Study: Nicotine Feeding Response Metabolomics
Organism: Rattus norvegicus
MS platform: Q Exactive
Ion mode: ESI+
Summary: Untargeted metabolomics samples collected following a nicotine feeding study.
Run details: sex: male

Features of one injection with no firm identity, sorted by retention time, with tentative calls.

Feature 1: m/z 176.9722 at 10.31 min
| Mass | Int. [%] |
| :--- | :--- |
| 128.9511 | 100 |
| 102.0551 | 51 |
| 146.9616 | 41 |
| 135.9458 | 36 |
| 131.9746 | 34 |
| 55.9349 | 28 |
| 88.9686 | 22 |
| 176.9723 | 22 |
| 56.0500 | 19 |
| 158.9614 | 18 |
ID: Reads as inorganic or metal-containing ion. Estimated probability 0.80.

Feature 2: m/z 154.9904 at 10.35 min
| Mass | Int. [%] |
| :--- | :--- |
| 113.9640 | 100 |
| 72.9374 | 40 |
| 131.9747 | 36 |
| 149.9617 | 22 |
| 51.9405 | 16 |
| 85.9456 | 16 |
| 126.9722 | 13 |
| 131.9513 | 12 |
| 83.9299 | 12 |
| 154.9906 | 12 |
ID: Reads as inorganic or metal-containing ion. Estimated probability 0.80.

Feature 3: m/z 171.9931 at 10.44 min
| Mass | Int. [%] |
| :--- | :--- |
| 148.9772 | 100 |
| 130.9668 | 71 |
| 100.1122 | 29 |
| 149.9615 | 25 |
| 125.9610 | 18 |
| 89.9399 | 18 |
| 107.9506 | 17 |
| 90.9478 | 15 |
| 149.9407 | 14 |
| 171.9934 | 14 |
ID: Reads as inorganic or metal-containing ion. Estimated probability 0.80.

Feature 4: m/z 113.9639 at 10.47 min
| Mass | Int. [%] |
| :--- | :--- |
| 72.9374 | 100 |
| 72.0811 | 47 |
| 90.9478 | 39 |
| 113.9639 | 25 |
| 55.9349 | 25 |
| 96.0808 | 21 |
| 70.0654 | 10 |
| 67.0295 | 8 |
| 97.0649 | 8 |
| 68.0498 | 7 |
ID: Likely iron adduct ion: FeC2H4NO+. A better scan would help confirm this. Estimated probability 0.95.

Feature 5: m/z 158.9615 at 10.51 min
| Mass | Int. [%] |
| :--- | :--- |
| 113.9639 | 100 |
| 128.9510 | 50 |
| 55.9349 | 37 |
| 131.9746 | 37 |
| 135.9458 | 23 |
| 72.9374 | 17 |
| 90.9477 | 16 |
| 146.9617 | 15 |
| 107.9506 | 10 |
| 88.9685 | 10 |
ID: Reads as inorganic or metal-containing ion. Estimated probability 0.80.

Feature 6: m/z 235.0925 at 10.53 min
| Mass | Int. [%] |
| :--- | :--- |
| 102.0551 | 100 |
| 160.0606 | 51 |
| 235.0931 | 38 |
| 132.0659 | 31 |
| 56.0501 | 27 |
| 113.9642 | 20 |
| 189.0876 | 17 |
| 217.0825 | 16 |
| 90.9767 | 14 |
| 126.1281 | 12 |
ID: [M+H]+ of C8H14N2O6, probably Ethylenediaminetriacetic acid, O=C(O)CNCCN(CC(=O)O)CC(=O)O. Estimated probability 0.73.
Structure candidates for C8H14N2O6 [M+H]+, most likely first: Ethylenediaminetriacetic acid, O=C(O)CNCCN(CC(=O)O)CC(=O)O 0.73; none of these 0.27
Annotated peaks: 235.0931 C8H15N2O6+ (precursor); 217.0825 C8H13N2O5+ (loss of H2O); 189.0876 C7H13N2O4+ (loss of CH2O2); 160.0606 C6H10NO4+ (*CCN(CC(=O)O)CC(=O)O); 132.0659 C5H10NO3+; 102.0551 C4H8NO2+ (*CCNCC(=O)O); 56.0501 C3H6N+

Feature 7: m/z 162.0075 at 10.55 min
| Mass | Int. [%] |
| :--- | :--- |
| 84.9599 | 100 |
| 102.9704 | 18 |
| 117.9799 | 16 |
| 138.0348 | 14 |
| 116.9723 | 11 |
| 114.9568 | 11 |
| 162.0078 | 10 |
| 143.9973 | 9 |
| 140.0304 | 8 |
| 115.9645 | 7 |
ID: Reads as inorganic or metal-containing ion. Estimated probability 0.80.

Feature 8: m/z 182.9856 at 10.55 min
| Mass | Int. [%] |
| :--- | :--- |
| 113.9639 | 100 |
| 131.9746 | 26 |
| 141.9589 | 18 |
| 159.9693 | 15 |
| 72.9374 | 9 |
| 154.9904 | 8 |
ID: Reads as inorganic or metal-containing ion. Estimated probability 0.80.

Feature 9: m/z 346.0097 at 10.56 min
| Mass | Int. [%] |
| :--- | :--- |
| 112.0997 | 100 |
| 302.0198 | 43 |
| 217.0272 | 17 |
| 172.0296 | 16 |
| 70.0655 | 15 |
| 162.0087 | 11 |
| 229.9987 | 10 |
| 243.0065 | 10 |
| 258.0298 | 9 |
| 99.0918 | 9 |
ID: Neutral losses: CO2 to 302.0198. By mass alone: 99.0918 C5H11N2+, 70.0655 C4H8N+.

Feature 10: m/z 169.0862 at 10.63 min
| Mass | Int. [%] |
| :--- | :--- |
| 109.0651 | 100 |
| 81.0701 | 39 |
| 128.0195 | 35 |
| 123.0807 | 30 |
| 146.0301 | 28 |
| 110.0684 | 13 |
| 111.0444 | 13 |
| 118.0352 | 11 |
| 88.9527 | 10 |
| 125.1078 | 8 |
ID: C9H13O3+; most likely C9H12O3 as [M+H]+. No structure assigned. Estimated probability 0.89.
Structure candidates for C9H12O3 [M+H]+, most likely first: 3,5-dimethyl-5-(2-oxopropyl)furan-2-one, CC(=O)CC1(C)C=C(C)C(=O)O1 0.16; 3-methyl-2-(3-oxobutyl)-2H-furan-5-one, CC(=O)CCC1OC(=O)C=C1C 0.08; CC(=O)CCC1=C(C)COC1=O (in silico) 0.07; CC(=O)CC1OC(=O)C(C)=C1C (in silico) 0.03; none of these 0.66
Annotated peaks: 123.0807 C8H11O+ (loss of CH2O2); 111.0444 C6H7O2+ (loss of C3H6O); 109.0651 C7H9O+ (loss of C2H4O2); 81.0701 C6H9+ (loss of C3H4O3)

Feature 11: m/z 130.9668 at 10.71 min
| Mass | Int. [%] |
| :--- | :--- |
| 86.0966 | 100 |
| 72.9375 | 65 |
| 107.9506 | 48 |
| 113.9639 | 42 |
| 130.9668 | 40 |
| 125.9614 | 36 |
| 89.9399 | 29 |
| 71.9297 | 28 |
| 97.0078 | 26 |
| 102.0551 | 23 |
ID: Likely iron adduct ion: FeC2H5NO2+. Estimated probability 0.97.

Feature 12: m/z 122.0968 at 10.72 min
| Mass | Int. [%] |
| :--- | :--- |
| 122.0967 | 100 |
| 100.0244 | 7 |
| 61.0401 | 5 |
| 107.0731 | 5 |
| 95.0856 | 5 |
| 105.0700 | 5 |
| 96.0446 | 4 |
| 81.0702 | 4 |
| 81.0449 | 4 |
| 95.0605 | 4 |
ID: Ion formula probably C8H12N+.

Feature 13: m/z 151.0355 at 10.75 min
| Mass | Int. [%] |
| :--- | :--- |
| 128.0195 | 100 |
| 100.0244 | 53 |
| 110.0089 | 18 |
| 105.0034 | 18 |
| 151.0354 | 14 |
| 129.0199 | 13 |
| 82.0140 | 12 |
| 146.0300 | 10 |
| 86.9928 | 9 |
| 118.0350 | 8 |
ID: Likely magnesium adduct ion: MgC5H7N2O2+. Estimated probability 0.79.

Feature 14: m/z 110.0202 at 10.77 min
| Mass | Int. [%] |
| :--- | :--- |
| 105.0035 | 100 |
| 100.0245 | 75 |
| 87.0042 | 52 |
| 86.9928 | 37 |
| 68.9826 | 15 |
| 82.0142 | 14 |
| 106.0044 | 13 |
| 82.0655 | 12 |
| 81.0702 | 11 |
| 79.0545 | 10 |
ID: Likely magnesium adduct ion: MgC2H4N3O+. Estimated probability 0.65.

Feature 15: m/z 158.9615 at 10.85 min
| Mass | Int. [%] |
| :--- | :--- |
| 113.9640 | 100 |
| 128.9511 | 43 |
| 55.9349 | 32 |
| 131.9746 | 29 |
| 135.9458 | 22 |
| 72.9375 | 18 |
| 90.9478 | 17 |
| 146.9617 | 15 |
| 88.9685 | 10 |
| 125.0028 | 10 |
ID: Reads as inorganic or metal-containing ion. Estimated probability 0.80.

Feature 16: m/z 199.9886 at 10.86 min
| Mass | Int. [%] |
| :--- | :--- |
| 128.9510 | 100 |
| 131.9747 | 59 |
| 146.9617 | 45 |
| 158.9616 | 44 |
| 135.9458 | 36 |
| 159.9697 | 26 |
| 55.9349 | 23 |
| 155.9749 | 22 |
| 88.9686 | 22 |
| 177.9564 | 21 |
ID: Reads as inorganic or metal-containing ion. Estimated probability 0.80.

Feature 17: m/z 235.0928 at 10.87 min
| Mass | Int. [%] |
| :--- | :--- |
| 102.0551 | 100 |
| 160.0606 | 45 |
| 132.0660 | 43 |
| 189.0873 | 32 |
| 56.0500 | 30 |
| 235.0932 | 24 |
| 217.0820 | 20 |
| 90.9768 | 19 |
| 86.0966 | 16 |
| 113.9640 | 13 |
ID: [M+H]+ of C8H14N2O6, probably Ethylenediaminetriacetic acid, O=C(O)CNCCN(CC(=O)O)CC(=O)O. Likely class: Carboxylic acids and derivatives. Estimated probability 0.74.
Structure candidates for C8H14N2O6 [M+H]+, most likely first: Ethylenediaminetriacetic acid, O=C(O)CNCCN(CC(=O)O)CC(=O)O 0.74; none of these 0.26
Annotated peaks: 235.0932 C8H15N2O6+ (precursor); 217.0820 C8H13N2O5+ (loss of H2O); 189.0873 C7H13N2O4+ (loss of CH2O2); 160.0606 C6H10NO4+ (*CCN(CC(=O)O)CC(=O)O); 132.0660 C5H10NO3+; 102.0551 C4H8NO2+ (*CCNCC(=O)O); 86.0966 C5H12N+; 56.0500 C3H6N+

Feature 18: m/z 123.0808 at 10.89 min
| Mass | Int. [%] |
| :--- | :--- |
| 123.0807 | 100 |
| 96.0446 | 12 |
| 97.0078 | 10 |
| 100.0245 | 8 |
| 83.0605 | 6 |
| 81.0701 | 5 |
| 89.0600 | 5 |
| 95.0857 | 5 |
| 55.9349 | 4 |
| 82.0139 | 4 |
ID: Composition C8H11O+; not identified further. A better scan would help confirm this.

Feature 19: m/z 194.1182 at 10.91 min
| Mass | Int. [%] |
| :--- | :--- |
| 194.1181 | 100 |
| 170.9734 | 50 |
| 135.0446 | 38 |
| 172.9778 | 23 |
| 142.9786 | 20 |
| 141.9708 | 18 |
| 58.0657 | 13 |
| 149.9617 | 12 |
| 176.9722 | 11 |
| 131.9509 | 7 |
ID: Ion formula probably C11H16NO2+. A better scan would help confirm this.

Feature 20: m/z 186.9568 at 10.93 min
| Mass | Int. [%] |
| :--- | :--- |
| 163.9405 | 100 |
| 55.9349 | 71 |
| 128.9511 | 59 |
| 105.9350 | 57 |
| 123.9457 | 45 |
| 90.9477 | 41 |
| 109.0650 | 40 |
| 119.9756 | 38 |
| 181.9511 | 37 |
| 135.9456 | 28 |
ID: Reads as inorganic or metal-containing ion. Estimated probability 0.80.

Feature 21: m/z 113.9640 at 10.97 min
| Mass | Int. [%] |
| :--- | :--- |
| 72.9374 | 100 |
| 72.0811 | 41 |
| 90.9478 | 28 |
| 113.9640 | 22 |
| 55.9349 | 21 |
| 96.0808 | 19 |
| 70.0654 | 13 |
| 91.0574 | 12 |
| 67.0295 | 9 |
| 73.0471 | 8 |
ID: Likely iron adduct ion: FeC2H4NO+. A better scan would help confirm this. Estimated probability 0.95.

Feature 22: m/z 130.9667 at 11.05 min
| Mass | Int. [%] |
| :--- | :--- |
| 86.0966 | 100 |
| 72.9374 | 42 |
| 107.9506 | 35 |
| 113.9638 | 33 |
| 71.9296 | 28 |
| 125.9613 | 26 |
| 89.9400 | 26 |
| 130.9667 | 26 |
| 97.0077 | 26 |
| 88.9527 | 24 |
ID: Likely iron adduct ion: FeC2H5NO2+. Estimated probability 0.97.

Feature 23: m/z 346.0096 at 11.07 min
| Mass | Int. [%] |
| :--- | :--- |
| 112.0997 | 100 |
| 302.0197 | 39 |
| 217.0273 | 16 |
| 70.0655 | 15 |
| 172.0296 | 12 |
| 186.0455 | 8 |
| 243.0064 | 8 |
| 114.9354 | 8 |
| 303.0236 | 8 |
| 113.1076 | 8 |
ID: Neutral losses: CO2 to 302.0197. By mass alone: 113.1076 C6H13N2+, 70.0655 C4H8N+.

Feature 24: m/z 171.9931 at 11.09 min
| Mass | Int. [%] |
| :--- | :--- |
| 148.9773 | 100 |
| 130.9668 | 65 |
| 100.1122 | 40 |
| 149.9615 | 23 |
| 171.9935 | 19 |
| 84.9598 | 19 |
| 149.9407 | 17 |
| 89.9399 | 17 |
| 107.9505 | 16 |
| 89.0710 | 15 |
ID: Reads as inorganic or metal-containing ion. Estimated probability 0.80.

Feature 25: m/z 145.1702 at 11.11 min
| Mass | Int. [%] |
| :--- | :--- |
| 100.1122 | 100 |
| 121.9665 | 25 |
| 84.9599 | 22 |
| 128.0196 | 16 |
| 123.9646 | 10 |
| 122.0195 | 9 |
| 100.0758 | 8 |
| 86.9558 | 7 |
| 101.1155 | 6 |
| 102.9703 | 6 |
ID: C8H21N2+; most likely C8H20N2 as [M+H]+. No structure assigned. Likely class: Organonitrogen compounds. Estimated probability 0.89.
Structure candidates for C8H20N2 [M+H]+, most likely first: N,N'-diethylbutane-1,4-diamine, CCNCCCCNCC 0.27; none of these 0.73
Annotated peaks: 100.1122 C6H14N+ (loss of C2H7N)

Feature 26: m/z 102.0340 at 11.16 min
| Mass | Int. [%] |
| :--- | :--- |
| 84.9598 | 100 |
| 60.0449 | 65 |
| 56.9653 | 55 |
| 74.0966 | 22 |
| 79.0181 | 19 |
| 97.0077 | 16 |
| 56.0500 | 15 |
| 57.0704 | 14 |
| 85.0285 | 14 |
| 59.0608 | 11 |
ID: No confident match or formula.

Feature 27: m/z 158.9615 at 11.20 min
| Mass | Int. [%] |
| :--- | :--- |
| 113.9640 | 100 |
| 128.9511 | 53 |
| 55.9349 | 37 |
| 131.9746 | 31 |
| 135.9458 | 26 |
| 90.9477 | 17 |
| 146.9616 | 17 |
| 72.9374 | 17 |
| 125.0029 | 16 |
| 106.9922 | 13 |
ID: Reads as inorganic or metal-containing ion. Estimated probability 0.80.

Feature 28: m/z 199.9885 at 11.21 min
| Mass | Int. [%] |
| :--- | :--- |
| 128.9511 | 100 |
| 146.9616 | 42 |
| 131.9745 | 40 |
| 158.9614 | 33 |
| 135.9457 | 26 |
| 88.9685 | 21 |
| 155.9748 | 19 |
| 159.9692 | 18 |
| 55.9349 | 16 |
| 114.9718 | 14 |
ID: Reads as inorganic or metal-containing ion. Estimated probability 0.80.

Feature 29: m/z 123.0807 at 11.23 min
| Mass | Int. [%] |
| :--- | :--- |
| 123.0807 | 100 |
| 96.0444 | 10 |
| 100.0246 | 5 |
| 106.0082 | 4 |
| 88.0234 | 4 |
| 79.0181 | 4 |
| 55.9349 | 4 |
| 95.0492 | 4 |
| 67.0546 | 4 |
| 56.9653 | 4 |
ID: C8H11O+; most likely C8H10O as [M+H]+. No structure assigned.

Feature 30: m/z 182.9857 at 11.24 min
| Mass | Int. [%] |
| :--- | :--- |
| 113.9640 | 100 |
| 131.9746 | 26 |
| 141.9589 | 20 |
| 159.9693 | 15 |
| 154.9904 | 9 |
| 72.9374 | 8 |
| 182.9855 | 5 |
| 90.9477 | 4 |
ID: Reads as inorganic or metal-containing ion. Estimated probability 0.80.
